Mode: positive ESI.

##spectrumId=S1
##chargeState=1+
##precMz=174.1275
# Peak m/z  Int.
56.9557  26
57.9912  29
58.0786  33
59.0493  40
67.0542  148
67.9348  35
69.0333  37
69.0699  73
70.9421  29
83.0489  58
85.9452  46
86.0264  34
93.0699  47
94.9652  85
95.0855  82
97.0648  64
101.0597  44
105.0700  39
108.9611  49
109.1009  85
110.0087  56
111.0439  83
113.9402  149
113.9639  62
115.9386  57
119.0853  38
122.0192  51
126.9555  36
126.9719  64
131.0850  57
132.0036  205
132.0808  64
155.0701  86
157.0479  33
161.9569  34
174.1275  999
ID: Ion formula probably C12H16N+. Observed at 282 s.

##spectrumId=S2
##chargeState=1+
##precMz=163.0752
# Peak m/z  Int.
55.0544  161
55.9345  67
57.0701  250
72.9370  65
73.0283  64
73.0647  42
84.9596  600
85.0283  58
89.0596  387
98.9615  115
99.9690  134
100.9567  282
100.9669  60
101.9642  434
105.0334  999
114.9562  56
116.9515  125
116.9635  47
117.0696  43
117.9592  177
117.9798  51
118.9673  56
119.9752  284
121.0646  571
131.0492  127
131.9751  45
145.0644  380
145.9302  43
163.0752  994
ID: Composition C10H11O2+; not identified further. May be an in-source fragment. Observed at 285 s.

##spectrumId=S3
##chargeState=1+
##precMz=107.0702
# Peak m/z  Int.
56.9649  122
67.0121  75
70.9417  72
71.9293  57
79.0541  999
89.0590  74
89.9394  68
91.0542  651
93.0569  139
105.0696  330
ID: Composition C4H11O3+; not identified further. Some main peaks are unassigned, so the spectrum may be mixed. Observed at 287 s.

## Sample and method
Listed for the study as a whole: Bacteria, Fungi
Mass spectrometer: Q Exactive Plus
Extract: ethanol swab extract
Material: surface swab extract (ethanol) of wetted wood coupon
Method: reverse phase LC-MS/MS, Q Exactive Plus
Dataset: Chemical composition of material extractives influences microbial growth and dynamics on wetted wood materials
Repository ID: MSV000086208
